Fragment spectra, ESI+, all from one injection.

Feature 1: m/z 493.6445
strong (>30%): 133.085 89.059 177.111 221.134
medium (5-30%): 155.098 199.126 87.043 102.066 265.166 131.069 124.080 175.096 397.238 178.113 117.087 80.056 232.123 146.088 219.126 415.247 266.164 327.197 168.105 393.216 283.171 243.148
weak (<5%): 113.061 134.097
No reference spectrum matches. Formula: undetermined. By mass alone: 89.059 C4H9O2+, 87.043 C4H7O2+. Observed at 225 s.

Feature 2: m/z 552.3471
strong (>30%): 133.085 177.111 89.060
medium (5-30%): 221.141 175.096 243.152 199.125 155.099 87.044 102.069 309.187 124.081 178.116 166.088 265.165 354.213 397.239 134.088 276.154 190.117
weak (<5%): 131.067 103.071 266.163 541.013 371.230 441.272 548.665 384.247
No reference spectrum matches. Formula: undetermined. By mass alone: 89.060 C4H9O2+, 87.044 C4H7O2+. Observed at 231 s.

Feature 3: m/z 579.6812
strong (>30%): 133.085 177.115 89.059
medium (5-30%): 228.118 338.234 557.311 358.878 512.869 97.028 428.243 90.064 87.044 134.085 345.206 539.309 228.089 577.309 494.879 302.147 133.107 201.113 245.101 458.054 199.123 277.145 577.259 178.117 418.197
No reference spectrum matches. Formula: undetermined. By mass alone: 89.059 C4H9O2+, 87.044 C4H7O2+. Observed at 235 s.

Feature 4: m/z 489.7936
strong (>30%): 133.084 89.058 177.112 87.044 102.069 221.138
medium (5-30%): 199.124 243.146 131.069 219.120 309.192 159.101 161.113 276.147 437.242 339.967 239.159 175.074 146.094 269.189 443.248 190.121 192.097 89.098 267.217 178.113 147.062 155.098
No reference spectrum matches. Formula: undetermined. By mass alone: 89.058 C4H9O2+, 87.044 C4H7O2+. Observed at 239 s.

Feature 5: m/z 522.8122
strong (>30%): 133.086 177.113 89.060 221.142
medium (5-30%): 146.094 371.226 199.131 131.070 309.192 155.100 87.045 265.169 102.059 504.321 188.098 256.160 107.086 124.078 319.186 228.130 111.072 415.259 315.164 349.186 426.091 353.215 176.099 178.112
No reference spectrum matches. Formula: undetermined. By mass alone: 107.086 C8H11+, 89.060 C4H9O2+, 87.045 C4H7O2+. Observed at 242 s.

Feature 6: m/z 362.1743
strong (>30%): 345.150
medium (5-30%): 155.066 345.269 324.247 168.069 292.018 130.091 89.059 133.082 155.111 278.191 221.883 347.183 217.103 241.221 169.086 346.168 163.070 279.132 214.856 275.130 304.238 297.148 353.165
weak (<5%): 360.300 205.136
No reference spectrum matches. Formula: undetermined. Neutral losses: NH3 to 345.150. By mass alone: 89.059 C4H9O2+. Observed at 246 s.

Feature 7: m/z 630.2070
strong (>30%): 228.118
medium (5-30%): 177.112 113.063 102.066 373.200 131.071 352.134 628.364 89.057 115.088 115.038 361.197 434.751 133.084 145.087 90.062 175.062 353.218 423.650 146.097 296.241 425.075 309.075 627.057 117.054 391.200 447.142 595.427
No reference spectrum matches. Formula: undetermined. By mass alone: 117.054 C5H9O3+, 115.088 C5H11N2O+. Observed at 250 s.

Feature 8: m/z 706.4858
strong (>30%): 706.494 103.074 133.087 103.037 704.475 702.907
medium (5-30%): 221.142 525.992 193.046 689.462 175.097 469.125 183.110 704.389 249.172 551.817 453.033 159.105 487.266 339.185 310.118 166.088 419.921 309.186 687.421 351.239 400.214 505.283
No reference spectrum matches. Formula: undetermined. Neutral losses: NH3 to 689.462. By mass alone: 103.037 C4H7O3+. Observed at 254 s.

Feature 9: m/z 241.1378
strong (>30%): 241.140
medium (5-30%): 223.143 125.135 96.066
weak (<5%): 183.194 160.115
Ion formula C11H22NaO4+; adduct and structure open. Another ion of the same compound would help confirm this. Observed at 256 s.

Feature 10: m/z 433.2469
strong (>30%): 228.122
medium (5-30%): 389.273 207.137 139.048 [C4H8N2NaO2+] 318.015 174.146 193.126 109.101 [C8H13+] 188.134 353.914 129.091 [C7H13O2+] 370.315 397.142 177.163 431.313 241.185 191.114 393.835 377.841 205.135 [C12H17N2O+] 354.209 [C15H32NO8+ (loss of C3H6NNa)] 390.269 386.174 418.297 392.843 417.259 372.262 371.996
[2M+Na]+ of C9H19NO4; best candidate, uncertain: Dexpanthenol, CC(C)(CO)C(O)C(=O)NCCCO. Another ion of the same compound would help confirm this. Observed at 286 s.

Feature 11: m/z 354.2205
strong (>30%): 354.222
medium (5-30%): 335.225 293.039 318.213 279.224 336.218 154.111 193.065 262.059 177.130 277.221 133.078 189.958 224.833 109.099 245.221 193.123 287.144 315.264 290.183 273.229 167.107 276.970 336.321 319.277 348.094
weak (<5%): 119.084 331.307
Best ion formula, uncertain: C17H33NNaO5+. Another ion of the same compound would help confirm this. Observed at 297 s.

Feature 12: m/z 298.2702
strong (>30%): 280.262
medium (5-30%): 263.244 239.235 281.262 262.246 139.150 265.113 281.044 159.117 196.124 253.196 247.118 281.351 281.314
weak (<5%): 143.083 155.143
Best ion formula, uncertain: C18H36NO2+. A better scan would help confirm this. Observed at 309 s.

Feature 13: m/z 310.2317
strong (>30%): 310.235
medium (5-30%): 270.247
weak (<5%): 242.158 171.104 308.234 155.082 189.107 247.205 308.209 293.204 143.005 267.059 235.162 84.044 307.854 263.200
Best ion formula, uncertain: C16H33NNaO3+. Another ion of the same compound would help confirm this. Observed at 315 s.

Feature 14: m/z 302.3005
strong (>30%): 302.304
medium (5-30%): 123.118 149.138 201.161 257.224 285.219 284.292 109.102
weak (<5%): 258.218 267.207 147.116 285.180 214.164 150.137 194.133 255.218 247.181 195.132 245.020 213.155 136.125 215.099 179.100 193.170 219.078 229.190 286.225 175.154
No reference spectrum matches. Formula: undetermined. Neutral losses: H2O to 284.292. Observed at 318 s.

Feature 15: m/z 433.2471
strong (>30%): 228.121 431.287
medium (5-30%): 101.057 281.140 [C15H21O5+] 129.057 121.031 292.219 297.137 211.061 [C10H11O5+] 417.319 186.086 433.252 [C18H38N2NaO8+ precursor] 395.275 121.100 159.072 [C4H12N2NaO3+] 229.124 298.262 399.294 250.919 339.124 279.887 416.205
weak (<5%): 230.750 346.122 214.073 221.160 229.101 230.014
[2M+Na]+ of C9H19NO4; best candidate, uncertain: Dexpanthenol, CC(C)(CO)C(O)C(=O)NCCCO. Another ion of the same compound would help confirm this. Observed at 318 s.

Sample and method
Organism: Homo sapiens
Mass spectrometer: maXis
Preparation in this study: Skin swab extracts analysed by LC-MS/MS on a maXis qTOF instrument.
Material: skin swab extract
Project: skin swabs
